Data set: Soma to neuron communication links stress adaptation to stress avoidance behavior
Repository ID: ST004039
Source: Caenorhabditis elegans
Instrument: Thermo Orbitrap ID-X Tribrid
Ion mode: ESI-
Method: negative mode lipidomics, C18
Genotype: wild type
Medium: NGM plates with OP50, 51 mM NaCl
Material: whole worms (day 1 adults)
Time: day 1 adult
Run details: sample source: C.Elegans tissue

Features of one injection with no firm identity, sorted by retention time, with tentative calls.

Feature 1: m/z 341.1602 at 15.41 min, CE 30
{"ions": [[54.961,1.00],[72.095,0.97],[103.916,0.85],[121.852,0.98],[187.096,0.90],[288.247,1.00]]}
Best ion formula, uncertain: C17H25O7-. The spectrum may be mixed.

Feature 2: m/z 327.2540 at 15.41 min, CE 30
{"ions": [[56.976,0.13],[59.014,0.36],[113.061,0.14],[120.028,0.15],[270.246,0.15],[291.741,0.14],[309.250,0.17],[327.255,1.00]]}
Ion formula C19H35O4-; adduct and structure open. This scan alone may not settle the call. The spectrum may be mixed.

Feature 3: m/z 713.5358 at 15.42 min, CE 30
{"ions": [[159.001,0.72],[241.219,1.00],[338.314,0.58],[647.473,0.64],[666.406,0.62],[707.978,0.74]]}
Best ion formula, uncertain: C44H73O7-. This scan alone may not settle the call. Some main peaks are unassigned, so the spectrum may be mixed.

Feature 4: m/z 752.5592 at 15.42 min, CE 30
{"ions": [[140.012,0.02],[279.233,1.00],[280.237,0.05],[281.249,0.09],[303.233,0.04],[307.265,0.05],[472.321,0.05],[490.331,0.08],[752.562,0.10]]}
Tentatively the lipid PE O-38:4 (C43H80NO7P, [M-H]-). Confidence 0.54.
Peaks:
- 279.233 = C18H31O2-
- 281.249 = C18H33O2-
- 307.265 = C20H35O2-
- 472.321 = C25H47NO5P-
- 490.331 = C25H49NO6P-
- 752.562 = C43H79NO7P- precursor

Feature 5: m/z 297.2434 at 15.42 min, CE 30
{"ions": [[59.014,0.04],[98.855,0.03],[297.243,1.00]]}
Ion formula C18H33O3-; adduct and structure open. This scan alone may not settle the call. Confidence 0.96.
Peaks:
- 59.014 = C2H3O2-
- 297.243 = C18H33O3- precursor

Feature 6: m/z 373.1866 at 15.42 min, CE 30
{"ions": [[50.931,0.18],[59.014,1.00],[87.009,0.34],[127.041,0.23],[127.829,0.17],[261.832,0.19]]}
Best ion formula, uncertain: C18H29O8-. Confidence 0.79.
Peaks:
- 59.014 = C2H3O2-
- 87.009 = C3H3O3-
- 127.041 = C6H7O3-

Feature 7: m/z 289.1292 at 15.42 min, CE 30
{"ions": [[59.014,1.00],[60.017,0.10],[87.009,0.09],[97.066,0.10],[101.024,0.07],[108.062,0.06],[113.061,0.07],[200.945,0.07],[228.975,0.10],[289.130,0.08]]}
Best ion formula, uncertain: C13H21O7-. Confidence 0.80. The spectrum may be mixed.
Peaks:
- 59.014 = C2H3O2-
- 87.009 = C3H3O3-
- 97.066 = C6H9O-
- 101.024 = C4H5O3-
- 113.061 = C6H9O2-
- 289.130 = C13H21O7- precursor

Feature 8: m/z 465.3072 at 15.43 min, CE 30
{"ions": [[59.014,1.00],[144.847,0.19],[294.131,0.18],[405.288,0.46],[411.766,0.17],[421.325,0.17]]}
Mass differences fit C2H4O2 to 405.288. Formula: undetermined. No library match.

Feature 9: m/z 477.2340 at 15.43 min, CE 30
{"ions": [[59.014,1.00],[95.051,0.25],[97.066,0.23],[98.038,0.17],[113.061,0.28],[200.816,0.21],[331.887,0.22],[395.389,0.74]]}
Best ion formula, uncertain: C22H37O11-. This scan alone may not settle the call. Confidence 0.88. The spectrum may be mixed.
Peaks:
- 59.014 = C2H3O2-
- 95.051 = C6H7O-
- 97.066 = C6H9O-
- 113.061 = C6H9O2-

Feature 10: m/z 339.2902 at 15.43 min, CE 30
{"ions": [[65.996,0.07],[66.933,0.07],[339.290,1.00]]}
Best ion formula, uncertain: C21H39O3-. This scan alone may not settle the call. The spectrum may be mixed.

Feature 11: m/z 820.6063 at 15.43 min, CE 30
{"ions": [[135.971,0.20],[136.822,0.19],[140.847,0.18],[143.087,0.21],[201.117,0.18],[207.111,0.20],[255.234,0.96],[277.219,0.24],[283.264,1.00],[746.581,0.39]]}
Ion formula C44H87NO10P-; adduct and structure open.

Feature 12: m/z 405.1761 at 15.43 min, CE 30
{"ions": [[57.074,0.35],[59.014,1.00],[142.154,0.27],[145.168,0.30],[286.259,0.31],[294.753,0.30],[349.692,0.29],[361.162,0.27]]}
Best ion formula, uncertain: C18H29O10-. This scan alone may not settle the call. Some main peaks are unassigned, so the spectrum may be mixed. The spectrum may be mixed.

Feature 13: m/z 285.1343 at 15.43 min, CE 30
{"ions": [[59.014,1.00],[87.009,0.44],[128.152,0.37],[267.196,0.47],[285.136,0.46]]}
Best ion formula, uncertain: C14H21O6-. Confidence 0.85. The spectrum may be mixed.
Peaks:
- 59.014 = C2H3O2-
- 87.009 = C3H3O3-
- 285.136 = C14H21O6- precursor

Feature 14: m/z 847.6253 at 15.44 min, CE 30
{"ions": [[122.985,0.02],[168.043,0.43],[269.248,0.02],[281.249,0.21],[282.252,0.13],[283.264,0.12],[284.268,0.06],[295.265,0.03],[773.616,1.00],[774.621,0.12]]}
Best ion formula, uncertain: C46H89NO10P-. The selected precursor is its M+1 isotope peak. The spectrum may be mixed.

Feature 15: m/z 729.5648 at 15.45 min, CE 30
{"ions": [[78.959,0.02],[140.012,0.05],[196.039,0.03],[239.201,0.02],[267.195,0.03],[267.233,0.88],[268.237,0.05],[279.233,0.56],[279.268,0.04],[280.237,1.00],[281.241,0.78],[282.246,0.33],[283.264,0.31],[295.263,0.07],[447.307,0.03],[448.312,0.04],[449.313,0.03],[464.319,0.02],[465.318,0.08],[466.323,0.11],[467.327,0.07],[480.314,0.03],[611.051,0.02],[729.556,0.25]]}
Best ion formula, uncertain: C41H79NO7P-. The selected precursor is its M+1 isotope peak. Confidence 0.81.

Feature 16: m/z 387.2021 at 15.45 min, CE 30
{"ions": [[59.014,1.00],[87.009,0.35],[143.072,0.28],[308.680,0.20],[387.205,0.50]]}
Best ion formula, uncertain: C19H31O8-. Confidence 0.57. The spectrum may be mixed.
Peaks:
- 59.014 = C2H3O2-
- 87.009 = C3H3O3-
- 143.072 = C7H11O3-
- 387.205 = C19H31O8- precursor

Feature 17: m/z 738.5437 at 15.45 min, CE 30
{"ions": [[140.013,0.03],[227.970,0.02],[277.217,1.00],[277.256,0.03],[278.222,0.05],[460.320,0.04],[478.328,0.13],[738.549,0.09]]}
Best ion formula, uncertain: C42H77NO7P-.
Peaks:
- 277.217 = C18H29O2-
- 460.320 = C24H47NO5P-
- 738.549 = C42H77NO7P- precursor

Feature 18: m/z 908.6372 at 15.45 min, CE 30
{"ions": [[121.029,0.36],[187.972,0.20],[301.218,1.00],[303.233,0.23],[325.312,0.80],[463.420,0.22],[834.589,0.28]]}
Tentatively the lipid PC 42:5 (C50H90NO8P, [M+HCOO]-). Confidence 0.67.
Peaks:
- 121.029 = C7H5O2-
- 301.218 = C20H29O2-
- 303.233 = C20H31O2-
- 325.312 = C21H41O2-

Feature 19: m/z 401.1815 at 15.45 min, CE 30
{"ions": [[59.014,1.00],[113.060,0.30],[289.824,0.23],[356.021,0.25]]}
Best ion formula, uncertain: C19H29O9-. Confidence 0.71. The spectrum may be mixed.
Peaks:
- 59.014 = C2H3O2-
- 113.060 = C6H9O2-
